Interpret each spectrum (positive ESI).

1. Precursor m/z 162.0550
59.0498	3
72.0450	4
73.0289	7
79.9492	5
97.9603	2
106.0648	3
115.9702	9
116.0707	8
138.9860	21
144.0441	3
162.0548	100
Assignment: Losses from the precursor: H2O to 144.0441. Ion formula probably C9H8NO2+. RT = 192 s

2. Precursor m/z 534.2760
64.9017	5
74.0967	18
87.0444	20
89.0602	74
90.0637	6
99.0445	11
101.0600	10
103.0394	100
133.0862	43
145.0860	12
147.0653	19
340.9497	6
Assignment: By mass alone: 133.0862 C6H13O3+, 103.0394 C4H7O3+, 89.0602 C4H9O2+. Possible markers: 133.0862 (polyethylene glycol unit), 89.0602 (polyethylene glycol unit). Formula candidates: C21H44NO14+ (87% of fragment height). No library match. RT = 198 s

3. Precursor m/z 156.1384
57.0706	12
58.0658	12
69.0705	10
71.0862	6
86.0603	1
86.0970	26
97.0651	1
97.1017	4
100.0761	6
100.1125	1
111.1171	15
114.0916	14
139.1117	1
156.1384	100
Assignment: Losses from the precursor: C3H6 to 114.0916, CH3NO to 111.1171, C4H8 to 100.0761. Likely the lipid FA 9:1 amide (C9H17NO, [M+H]+). (p = 0.78). RT = 192 s

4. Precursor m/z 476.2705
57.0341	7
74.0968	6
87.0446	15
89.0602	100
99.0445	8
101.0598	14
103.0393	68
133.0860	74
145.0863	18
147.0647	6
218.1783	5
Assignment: Likely formula C19H38O12 ([M+NH4]+, ion C19H42NO12+). (p = 0.86). RT = 177 s

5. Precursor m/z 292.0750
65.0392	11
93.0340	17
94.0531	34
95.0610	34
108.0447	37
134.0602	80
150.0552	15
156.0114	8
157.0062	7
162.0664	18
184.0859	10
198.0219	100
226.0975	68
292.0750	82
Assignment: Likely CC(=O)Nc1ccc(S(=O)(=O)Nc2ccccn2)cc1 (C13H13N3O3S, [M+H]+). Class: Benzene and substituted derivatives. (p = 0.82). RT = 189 s.
Ranked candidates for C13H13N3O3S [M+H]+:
CC(=O)Nc1ccc(S(=O)(=O)Nc2ccccn2)cc1 (0.82)
not listed (0.18)

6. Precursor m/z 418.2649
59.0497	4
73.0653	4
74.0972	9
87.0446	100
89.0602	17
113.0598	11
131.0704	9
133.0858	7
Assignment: Ion formula probably C17H40NO10+. (p = 0.67). RT = 179 s

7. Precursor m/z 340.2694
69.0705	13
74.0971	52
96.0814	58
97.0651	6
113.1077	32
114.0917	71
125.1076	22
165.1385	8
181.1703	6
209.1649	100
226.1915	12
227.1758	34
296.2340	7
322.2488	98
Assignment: By mass alone: 114.0917 C6H12NO+, 113.1077 C6H13N2+, 96.0814 C6H10N+. Formula: undetermined. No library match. RT = 180 s

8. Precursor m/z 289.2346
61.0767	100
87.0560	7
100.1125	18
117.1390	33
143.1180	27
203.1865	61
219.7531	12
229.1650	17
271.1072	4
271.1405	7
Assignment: Likely formula C12H28N6O2 ([M+H]+, ion C12H29N6O2+). (p = 0.70). RT = 177 s.
Ranked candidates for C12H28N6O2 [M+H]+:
CN(C)NC(=O)NCCCCCCNC(=O)NN(C)C (0.42)
NCCNC(=O)NCCCCCCNC(=O)NCCN (0.20)
not listed (0.38)

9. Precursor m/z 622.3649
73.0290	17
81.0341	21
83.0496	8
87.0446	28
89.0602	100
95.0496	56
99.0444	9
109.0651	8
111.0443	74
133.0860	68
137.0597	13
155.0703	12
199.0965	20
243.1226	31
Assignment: Ion formula probably C26H56NO15+. This spectrum alone may not be enough to confirm it. (p = 0.52). RT = 190 s

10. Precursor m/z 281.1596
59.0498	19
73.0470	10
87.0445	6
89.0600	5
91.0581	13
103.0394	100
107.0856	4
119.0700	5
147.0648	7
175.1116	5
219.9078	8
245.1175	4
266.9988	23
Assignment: Likely formula C12H24O7 ([M+H]+, ion C12H25O7+). (p = 0.88). RT = 179 s

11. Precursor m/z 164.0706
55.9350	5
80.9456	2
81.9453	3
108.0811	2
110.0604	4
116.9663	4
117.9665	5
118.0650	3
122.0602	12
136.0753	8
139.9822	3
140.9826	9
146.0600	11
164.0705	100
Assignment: Losses from the precursor: H2O to 146.0600, CO to 136.0753, C2H2O to 122.0602, CH2O2 to 118.0650. Likely formula C9H9NO2 ([M+H]+, ion C9H10NO2+). This scan alone may not settle the call. (p = 0.90). RT = 187 s

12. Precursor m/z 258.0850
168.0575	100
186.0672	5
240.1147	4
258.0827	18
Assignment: The ion is C11H13N3NaO3+. This ion alone may not settle the call. Some main peaks are unassigned, so the spectrum may be mixed. RT = 195 s

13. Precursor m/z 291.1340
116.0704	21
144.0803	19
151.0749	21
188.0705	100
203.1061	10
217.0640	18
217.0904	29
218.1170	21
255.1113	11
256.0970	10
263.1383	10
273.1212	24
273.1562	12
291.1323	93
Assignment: Losses from the precursor: H2O + NH3 to 256.0970. By mass alone: 116.0704 C5H10NO2+. Formula candidates: C15H19N2O4+ (33% of fragment height). The first would be C15H18N2O4 as [M+H]+. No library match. RT = 178 s

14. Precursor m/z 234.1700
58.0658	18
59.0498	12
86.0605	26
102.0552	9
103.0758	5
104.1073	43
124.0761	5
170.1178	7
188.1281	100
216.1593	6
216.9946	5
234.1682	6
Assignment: Losses from the precursor: C2H6O to 188.1281. [M+H]+ of C11H23NO4; best candidate, uncertain: N-(3-ethoxypropyl)-2,4-dihydroxy-3,3-dimethylbutanamide, CCOCCCNC(=O)C(O)C(C)(C)CO. (p = 0.67). RT = 195 s.
Ranked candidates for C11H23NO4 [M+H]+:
N-(3-ethoxypropyl)-2,4-dihydroxy-3,3-dimethylbutanamide, CCOCCCNC(=O)C(O)C(C)(C)CO (0.67)
2,4-dihydroxy-N-(4-hydroxypentyl)-3,3-dimethylbutanamide, CC(O)CCCNC(=O)C(O)C(C)(C)CO (0.05)
not listed (0.28)

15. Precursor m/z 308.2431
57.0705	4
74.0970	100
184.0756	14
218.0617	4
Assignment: Ion formula probably C15H34NO5+. (p = 0.81). RT = 177 s

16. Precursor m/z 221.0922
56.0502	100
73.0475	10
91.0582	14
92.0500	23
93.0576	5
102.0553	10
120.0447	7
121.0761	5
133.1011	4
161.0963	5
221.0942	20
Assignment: Losses from the precursor: C5H7NO3 to 92.0500. Likely formula C11H12N2O3 ([M+H]+, ion C11H13N2O3+). (p = 0.87). RT = 197 s.
Ranked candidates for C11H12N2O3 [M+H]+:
1-(phenylcarbamoyl)azetidine-2-carboxylic acid, O=C(O)C1CCN1C(=O)Nc1ccccc1 (0.18)
not listed (0.82)

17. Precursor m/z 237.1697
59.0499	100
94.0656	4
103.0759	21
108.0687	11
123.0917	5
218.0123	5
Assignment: Likely formula C11H24O5 ([M+H]+, ion C11H25O5+). This scan alone may not settle the call. (p = 0.92). RT = 180 s

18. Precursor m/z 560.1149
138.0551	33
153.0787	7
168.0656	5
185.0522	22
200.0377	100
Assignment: Ion formula probably C22H24F2N3O10S+. (p = 0.75). RT = 196 s

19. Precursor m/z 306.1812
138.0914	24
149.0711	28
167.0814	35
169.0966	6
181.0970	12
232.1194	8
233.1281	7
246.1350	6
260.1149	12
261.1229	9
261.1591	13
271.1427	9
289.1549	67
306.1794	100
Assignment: Losses from the precursor: NH3 to 289.1549, CH3NO to 261.1591, C2H7N to 261.1229. By mass alone: 167.0814 C8H11N2O2+, 138.0914 C8H12NO+. Formula candidates: C16H24N3O3+ (55% of fragment height). The first would be C16H23N3O3 as [M+H]+. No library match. RT = 194 s

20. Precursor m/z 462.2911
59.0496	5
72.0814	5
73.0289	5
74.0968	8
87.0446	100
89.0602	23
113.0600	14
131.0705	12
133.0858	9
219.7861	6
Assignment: Likely formula C19H40O11 ([M+NH4]+, ion C19H44NO11+). (p = 0.73). RT = 194 s.
Ranked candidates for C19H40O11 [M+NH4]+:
OCCOCCOCCOCCOCCOCCOCCOCCOCCOCO (0.34)
COC(O)COCCOCCOCCOCCOCCOCCOCCOCCO (0.10)
not listed (0.56)

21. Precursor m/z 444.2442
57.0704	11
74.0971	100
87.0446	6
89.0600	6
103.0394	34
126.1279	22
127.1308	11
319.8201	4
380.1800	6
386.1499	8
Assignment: By mass alone: 126.1279 C8H16N+, 103.0394 C4H7O3+, 57.0704 C4H9+. Formula: undetermined. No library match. RT = 181 s

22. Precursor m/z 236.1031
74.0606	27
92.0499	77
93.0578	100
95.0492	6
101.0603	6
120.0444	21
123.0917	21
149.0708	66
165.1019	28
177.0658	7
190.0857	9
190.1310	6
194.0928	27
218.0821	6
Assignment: Losses from the precursor: C2H2O to 194.0928. Likely formula C11H13N3O3 ([M+H]+, ion C11H14N3O3+). (p = 0.87). RT = 194 s

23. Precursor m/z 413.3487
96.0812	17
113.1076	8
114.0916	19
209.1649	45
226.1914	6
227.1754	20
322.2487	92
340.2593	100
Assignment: By mass alone: 114.0916 C6H12NO+, 113.1076 C6H13N2+, 96.0812 C6H10N+. Formula candidates: C22H45N4O3+ (76% of fragment height). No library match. RT = 183 s

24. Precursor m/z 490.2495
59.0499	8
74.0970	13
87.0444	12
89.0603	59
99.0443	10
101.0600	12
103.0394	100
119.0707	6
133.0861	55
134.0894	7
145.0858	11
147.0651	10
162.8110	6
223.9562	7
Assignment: Likely formula C19H36O13 ([M+NH4]+, ion C19H40NO13+). (p = 0.75). RT = 184 s

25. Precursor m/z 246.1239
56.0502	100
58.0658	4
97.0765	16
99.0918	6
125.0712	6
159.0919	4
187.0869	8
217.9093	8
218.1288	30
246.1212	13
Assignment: Losses from the precursor: CO to 218.1288. [M+H]+ of C13H15N3O2; best candidate, uncertain: Cc1c(N(C)C=O)c(=O)n(-c2ccccc2)n1C. (p = 0.63). RT = 194 s.
Ranked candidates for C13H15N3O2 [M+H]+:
Cc1c(N(C)C=O)c(=O)n(-c2ccccc2)n1C (0.63)
CN(C)c1c(C=O)n(C)n(-c2ccccc2)c1=O (0.03)
not listed (0.34)

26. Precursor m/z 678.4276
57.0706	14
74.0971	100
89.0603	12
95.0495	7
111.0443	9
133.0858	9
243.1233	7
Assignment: By mass alone: 133.0858 C6H13O3+, 111.0443 C6H7O2+, 95.0495 C6H7O+. Formula: undetermined. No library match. RT = 190 s

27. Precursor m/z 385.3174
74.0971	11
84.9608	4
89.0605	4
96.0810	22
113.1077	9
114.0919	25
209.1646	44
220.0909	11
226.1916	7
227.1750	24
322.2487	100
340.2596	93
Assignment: Losses from the precursor: C2H7N to 340.2596. By mass alone: 114.0919 C6H12NO+, 113.1077 C6H13N2+, 96.0810 C6H10N+. Formula candidates: C20H41N4O3+ (73% of fragment height). The first would be C20H40N4O3 as [M+H]+. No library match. RT = 183 s

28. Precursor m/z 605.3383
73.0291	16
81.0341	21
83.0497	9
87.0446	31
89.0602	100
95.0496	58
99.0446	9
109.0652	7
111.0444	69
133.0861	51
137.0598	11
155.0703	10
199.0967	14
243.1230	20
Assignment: By mass alone: 111.0444 C6H7O2+, 95.0496 C6H7O+, 89.0602 C4H9O2+. Possible markers: 89.0602 (polyethylene glycol unit). Formula candidates: C26H53O15+ (80% of fragment height). The first would be C26H52O15 as [M+H]+. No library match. RT = 190 s

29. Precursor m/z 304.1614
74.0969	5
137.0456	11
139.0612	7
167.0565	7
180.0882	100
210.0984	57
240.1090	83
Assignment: By mass alone: 139.0612 C5H7N4O+. Formula candidates: C11H22N5O5+ (68% of fragment height). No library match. RT = 186 s

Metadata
Source given for the study: environmental samples
MS platform: Q Exactive HF
Preparation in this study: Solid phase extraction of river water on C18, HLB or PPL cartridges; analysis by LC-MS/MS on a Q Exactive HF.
Sample metadata: extract: PPL solid phase extraction; material: river water dissolved organic matter
Dataset: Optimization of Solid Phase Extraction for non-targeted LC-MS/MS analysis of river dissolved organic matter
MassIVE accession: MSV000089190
